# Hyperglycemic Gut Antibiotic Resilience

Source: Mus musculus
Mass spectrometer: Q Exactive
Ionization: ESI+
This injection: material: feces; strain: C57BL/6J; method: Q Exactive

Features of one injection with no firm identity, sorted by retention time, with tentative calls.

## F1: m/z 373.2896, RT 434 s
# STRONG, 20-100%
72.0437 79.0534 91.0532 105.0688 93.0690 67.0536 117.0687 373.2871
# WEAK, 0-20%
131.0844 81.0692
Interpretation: By mass alone: 72.0437 C3H6NO+. No formula scored well. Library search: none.

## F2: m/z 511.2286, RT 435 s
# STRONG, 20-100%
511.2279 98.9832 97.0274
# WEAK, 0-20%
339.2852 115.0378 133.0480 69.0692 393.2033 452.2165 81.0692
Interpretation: By mass alone: 69.0692 C5H9+. No formula scored well. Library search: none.

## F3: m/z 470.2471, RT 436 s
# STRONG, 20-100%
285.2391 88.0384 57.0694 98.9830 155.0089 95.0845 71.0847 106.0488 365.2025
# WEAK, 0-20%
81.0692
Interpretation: Likely the lipid LPS 14:0 (C20H40NO9P, [M+H]+). This scan alone may not settle the call.

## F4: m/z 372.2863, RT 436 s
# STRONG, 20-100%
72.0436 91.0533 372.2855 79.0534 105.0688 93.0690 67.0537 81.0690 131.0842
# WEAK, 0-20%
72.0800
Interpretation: Ion C24H38NO2+, likely [M+H]+ of C24H37NO2; structure open. This scan alone may not settle the call.

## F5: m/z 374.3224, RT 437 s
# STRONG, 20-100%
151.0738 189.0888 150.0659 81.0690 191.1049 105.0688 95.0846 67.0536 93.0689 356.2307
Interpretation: Formula candidates: C21H44NO4+ (88% of fragment height). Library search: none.

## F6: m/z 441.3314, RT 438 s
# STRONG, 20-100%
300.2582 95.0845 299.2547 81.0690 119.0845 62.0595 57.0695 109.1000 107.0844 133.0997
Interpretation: By mass alone: 62.0595 C2H8NO+, 57.0695 C4H9+. No formula scored well. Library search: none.

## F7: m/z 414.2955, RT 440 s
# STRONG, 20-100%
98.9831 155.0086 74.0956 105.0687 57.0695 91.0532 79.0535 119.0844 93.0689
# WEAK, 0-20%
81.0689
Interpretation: By mass alone: 74.0956 C4H12N+, 57.0695 C4H9+. Formula candidates: C19H45NO6P+ (100% of fragment height). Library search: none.

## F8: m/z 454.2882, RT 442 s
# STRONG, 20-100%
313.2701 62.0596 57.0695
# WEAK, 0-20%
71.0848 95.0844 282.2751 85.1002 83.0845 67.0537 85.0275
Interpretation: Neutral losses: C2H8NO4P to 313.2701. Likely the lipid LPE 16:0 (C21H44NO7P, [M+H]+). This scan alone may not settle the call.

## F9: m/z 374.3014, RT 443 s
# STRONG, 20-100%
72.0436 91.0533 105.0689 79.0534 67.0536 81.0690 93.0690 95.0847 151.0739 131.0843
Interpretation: Peaks explained: 91.0533 C7H7+, 72.0436 C3H6NO+. Ion formula probably C24H40NO2+.

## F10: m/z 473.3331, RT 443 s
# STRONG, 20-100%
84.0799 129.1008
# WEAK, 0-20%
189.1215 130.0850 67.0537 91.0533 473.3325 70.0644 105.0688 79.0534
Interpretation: Ion C28H45N2O4+, likely [M+H]+ of C28H44N2O4; structure open. Likely class: Carboxylic acids and derivatives. This scan alone may not settle the call.

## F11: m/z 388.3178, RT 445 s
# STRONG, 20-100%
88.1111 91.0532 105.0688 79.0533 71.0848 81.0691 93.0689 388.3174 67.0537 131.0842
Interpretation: Ion formula probably C25H42NO2+.

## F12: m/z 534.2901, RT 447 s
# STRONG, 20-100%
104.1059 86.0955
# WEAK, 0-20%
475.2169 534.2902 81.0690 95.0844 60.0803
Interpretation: Neutral losses: C3H9N to 475.2169. Tentatively the lipid LPC 16:0 (C24H50NO7P, [M+K]+). This scan alone may not settle the call.

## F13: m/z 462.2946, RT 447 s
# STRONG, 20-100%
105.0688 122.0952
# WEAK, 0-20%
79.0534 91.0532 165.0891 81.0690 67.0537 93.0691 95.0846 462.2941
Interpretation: Formula candidates: C25H40N3O5+ (100% of fragment height). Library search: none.

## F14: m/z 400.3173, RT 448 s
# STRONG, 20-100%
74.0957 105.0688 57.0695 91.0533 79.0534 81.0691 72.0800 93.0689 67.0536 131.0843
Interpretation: Ion formula probably C26H42NO2+. This scan alone may not settle the call.

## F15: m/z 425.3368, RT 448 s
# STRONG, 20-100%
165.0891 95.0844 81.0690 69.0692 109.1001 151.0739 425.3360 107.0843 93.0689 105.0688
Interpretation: Ion formula probably C29H45O2+. This scan alone may not settle the call.
Possible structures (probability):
alpha-Tocotrienol, CC(C)=CCCC(C)=CCCC(C)=CCCC1(C)CCc2c(C)c(O)c(C)c(C)c2O1 as [M+H]+: 0.36
C=C(CCC=C(C)CCC=C(C)CCC=C(C)C)CCc1c(C)c(O)c(C)c(C)c1O as [M+H]+: 0.05
CC(C)=CCCC(C)=CCCC(C)=CCCC(C)(O)CCc1c(C)c(O)c(C)c(C)c1O as [M+H-H2O]+: 0.04
C=CC(=C(C)CCC=C(C)CCCC(C)C)C1(C)CCc2c(C)c(O)c(C)c(C)c2O1 as [M+H]+: 0.03
CC(C)=CCCC(C)=CCCC(C)=CCCC(C)(O)CCc1c(C)c(C)c(O)c(O)c1C as [M+H-H2O]+: 0.03
other: 0.49

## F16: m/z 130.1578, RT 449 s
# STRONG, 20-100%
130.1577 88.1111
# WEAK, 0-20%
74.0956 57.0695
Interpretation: Neutral losses: C3H6 to 88.1111, C4H8 to 74.0956. Ion formula probably C8H20N+. This scan alone may not settle the call.

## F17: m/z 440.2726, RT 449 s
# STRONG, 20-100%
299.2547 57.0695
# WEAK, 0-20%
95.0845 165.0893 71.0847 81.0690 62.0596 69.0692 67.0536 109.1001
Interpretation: Neutral losses: C2H8NO4P to 299.2547. By mass alone: 71.0847 C5H11+, 62.0596 C2H8NO+, 57.0695 C4H9+. Formula candidates: C22H38N3O6+ (100% of fragment height). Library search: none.

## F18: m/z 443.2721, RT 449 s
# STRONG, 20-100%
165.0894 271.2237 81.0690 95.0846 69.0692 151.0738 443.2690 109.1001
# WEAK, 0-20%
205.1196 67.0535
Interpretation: By mass alone: 69.0692 C5H9+. No formula scored well. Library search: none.

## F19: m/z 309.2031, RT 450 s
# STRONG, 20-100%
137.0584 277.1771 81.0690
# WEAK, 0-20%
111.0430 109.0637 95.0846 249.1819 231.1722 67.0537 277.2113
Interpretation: Neutral losses: CH4O to 277.1771, C2H4O2 to 249.1819. Ion C18H29O4+, likely [M+H]+ of C18H28O4; structure open. This scan alone may not settle the call.

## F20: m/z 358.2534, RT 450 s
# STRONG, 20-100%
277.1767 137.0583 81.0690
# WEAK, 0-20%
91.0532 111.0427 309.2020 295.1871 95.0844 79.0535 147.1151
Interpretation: No formula scored well. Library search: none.

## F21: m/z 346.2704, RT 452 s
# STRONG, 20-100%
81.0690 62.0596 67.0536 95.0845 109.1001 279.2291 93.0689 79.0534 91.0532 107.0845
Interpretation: Tentatively the lipid NAE 20:5 (C22H35NO2, [M+H]+). This scan alone may not settle the call.

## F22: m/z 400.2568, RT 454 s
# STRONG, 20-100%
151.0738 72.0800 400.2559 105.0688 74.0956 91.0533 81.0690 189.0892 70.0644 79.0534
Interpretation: By mass alone: 74.0956 C4H12N+, 72.0800 C4H10N+, 70.0644 C4H8N+. Possible markers: 70.0644 (proline immonium). No formula scored well. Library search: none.

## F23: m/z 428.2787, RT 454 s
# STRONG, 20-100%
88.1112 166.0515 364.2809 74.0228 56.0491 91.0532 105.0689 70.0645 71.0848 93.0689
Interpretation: Ion formula probably C23H42NO4S+.

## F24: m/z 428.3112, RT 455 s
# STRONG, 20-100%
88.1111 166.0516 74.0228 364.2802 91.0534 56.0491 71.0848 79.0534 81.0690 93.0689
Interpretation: By mass alone: 88.1111 C5H14N+, 74.0228 C2H4NO2+, 56.0491 C3H6N+. Formula candidates: C27H42NO3+ (96% of fragment height). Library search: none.

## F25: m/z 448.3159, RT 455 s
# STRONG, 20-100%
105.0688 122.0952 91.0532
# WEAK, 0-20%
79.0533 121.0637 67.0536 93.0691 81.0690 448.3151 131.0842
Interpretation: Ion C30H42NO2+, likely [M+H]+ of C30H41NO2; structure open. This scan alone may not settle the call.

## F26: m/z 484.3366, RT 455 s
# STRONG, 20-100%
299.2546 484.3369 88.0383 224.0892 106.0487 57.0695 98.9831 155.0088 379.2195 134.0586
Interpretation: Ion formula probably C28H47NNaO4+. This ion alone may not settle the call.

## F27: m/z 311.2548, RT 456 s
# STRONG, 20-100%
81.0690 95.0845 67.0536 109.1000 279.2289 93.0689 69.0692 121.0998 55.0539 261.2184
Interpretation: Neutral losses: CH4O to 279.2289. Composition C19H35O3+; not identified further. This scan alone may not settle the call.

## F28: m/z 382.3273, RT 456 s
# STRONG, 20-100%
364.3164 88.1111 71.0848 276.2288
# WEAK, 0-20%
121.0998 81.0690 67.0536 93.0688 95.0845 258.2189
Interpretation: Neutral losses: H2O to 364.3164. Fragments: 121.0998 C9H13+, 88.1111 C5H14N+, 71.0848 C5H11+. Ion C23H44NO3+, likely [M+H]+ of C23H43NO3; structure open.

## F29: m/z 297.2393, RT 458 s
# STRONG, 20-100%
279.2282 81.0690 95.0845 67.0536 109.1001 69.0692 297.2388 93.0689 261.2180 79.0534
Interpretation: Neutral losses: H2O to 279.2282, 2 H2O to 261.2180. Ion formula probably C18H33O3+. This scan alone may not settle the call.

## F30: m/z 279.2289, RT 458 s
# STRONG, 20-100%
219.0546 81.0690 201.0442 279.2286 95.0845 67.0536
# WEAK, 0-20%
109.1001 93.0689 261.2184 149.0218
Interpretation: Neutral losses: H2O to 261.2184. Composition C18H31O2+; not identified further. This scan alone may not settle the call.

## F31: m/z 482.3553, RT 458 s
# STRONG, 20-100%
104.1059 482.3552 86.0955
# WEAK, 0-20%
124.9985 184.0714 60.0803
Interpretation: Tentatively the lipid LPC O-16:0 (C24H52NO6P, [M+H]+).

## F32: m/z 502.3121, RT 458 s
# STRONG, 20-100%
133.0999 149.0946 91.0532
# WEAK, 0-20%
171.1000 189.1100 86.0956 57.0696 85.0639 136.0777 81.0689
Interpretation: Ion formula probably C29H44NO6+. This scan alone may not settle the call.
Possible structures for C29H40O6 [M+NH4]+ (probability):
CCCc1ccc(C2OC(C(O)CO)C3OC(c4ccc(CCC)cc4)OC(CCC)C3O2)cc1: 0.43
other: 0.57

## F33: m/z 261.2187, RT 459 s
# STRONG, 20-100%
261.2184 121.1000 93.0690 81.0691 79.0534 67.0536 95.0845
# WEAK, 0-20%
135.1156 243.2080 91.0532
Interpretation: Neutral losses: H2O to 243.2080. Ion formula probably C18H29O+. This scan alone may not settle the call.

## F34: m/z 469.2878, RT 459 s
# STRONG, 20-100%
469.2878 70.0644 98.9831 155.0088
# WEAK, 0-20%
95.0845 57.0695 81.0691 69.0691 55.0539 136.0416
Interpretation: By mass alone: 70.0644 C4H8N+, 69.0691 C5H9+, 57.0695 C4H9+. Possible markers: 70.0644 (proline immonium). No formula scored well. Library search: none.
